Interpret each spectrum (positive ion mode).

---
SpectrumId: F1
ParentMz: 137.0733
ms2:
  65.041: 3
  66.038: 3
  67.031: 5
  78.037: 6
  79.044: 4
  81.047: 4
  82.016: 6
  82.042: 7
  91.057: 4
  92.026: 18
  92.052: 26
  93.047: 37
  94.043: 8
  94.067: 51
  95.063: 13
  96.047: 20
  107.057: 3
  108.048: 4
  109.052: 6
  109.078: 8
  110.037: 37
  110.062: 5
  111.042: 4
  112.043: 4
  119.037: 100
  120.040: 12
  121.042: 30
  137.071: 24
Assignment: Neutral losses: C2H2O to 95.063, HNCO to 94.067, CH3NO to 92.052. By mass alone: 109.078 C6H9N2+, 96.047 C5H6NO+, 94.067 C6H8N+. Formula: undetermined. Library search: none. Observed at 0.2 min.

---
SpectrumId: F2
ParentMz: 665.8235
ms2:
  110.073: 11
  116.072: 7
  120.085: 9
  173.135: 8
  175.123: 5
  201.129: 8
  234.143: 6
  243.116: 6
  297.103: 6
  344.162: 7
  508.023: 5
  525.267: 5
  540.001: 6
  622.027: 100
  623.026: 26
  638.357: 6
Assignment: By mass alone: 173.135 C13H17+, 116.072 C5H10NO2+. Formula: undetermined. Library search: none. Observed at 3.2 min.

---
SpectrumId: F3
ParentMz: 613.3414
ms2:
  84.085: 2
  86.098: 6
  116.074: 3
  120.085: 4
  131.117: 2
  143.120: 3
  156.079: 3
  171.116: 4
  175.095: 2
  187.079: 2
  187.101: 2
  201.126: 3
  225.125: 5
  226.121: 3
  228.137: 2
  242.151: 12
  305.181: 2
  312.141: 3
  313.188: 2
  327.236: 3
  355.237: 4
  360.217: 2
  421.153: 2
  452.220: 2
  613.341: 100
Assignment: By mass alone: 143.120 C7H15N2O+, 86.098 C5H12N+. Possible markers: 86.098 (leucine or isoleucine immonium). Formula: undetermined. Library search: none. Observed at 3.4 min.

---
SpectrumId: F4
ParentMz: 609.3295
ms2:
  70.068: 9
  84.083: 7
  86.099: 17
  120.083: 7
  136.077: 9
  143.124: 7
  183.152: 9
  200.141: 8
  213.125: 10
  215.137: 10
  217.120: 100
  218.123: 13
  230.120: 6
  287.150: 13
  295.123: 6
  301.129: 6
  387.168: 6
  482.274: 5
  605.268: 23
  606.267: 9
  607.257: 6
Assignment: By mass alone: 120.083 C8H10N+, 86.099 C5H12N+, 84.083 C5H10N+. Possible markers: 86.099 (leucine or isoleucine immonium). Formula: undetermined. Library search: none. Observed at 3.5 min.

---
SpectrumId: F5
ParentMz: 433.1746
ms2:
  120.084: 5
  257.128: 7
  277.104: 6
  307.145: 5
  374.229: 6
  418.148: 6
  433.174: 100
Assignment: [M+Na]+ of C23H26N2O5; best candidate, uncertain: COc1cc(C=CC(=O)NCCCCNC(=O)C=Cc2ccc(O)cc2)ccc1O. Likely class: Cinnamic acids and derivatives. This ion alone may not settle the call. Estimated probability 0.68. Observed at 4.0 min.

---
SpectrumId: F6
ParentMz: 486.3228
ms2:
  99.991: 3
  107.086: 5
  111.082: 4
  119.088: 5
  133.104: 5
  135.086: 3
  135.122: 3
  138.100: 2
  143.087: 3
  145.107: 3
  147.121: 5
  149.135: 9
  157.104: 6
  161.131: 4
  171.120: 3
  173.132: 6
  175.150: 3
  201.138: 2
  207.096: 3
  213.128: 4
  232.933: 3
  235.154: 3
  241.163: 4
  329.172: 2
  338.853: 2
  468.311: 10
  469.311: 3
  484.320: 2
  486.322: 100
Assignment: By mass alone: 149.135 C11H17+, 133.104 C10H13+, 119.088 C9H11+. Formula: undetermined. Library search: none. Observed at 4.3 min.

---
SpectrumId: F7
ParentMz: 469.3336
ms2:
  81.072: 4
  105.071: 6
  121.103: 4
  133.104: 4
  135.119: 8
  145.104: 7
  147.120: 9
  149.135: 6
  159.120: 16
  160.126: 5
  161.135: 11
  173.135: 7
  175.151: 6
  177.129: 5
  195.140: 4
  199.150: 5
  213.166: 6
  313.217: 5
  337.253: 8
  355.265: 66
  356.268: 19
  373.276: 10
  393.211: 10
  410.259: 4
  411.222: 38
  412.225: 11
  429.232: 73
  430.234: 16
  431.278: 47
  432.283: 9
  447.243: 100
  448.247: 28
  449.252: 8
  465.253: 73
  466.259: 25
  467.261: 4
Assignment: By mass alone: 161.135 C12H17+, 159.120 C12H15+, 135.119 C10H15+. Formula: undetermined. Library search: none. Observed at 4.8 min.

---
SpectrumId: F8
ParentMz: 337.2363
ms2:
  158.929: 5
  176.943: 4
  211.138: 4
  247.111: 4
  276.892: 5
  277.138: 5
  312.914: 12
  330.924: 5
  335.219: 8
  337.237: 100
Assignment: The ion is C18H34NaO4+. This ion alone may not settle the call. Observed at 5.6 min.

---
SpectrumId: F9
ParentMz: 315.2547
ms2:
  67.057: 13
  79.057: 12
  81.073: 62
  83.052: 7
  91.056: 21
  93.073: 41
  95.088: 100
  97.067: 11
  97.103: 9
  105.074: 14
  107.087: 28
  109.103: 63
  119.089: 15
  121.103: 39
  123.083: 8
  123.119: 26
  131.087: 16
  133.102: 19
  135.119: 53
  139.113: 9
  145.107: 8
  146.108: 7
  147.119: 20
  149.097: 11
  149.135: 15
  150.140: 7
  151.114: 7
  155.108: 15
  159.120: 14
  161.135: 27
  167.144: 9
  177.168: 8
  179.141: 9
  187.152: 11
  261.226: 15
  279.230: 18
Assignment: Neutral losses: 3 H2O to 261.226. Likely formula C18H34O4 ([M+H]+, ion C18H35O4+). Estimated probability 0.88. Observed at 5.6 min.
Ranked candidates for C18H34O4 [M+H]+: 18-hydroxy-(9,10)-epoxy-octadecanoate, O=C(O)CCCCCCCC1OC1CCCCCCCCO (0.11) | other (0.89)

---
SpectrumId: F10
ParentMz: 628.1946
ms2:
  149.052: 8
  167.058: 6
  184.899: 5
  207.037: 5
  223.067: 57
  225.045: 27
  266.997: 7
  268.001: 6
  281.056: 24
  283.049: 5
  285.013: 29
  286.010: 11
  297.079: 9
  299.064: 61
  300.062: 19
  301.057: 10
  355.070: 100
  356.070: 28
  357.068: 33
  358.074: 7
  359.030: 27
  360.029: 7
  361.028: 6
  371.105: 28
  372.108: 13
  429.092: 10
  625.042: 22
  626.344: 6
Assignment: Likely siloxane background ion. Estimated probability 0.95. Observed at 9.0 min.

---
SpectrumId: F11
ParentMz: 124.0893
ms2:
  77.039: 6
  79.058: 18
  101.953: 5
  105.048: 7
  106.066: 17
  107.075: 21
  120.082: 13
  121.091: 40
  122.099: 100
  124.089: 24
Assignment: By mass alone: 77.039 C6H5+. Formula: undetermined. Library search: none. Observed at 9.5 min.

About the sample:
Sample origin: Mus musculus
Mass spectrometer: maXis
Material: feces
Time: day 9 of C21
Genotype: TH-Cre
Treatment: activating DREADD virus with C21
Repository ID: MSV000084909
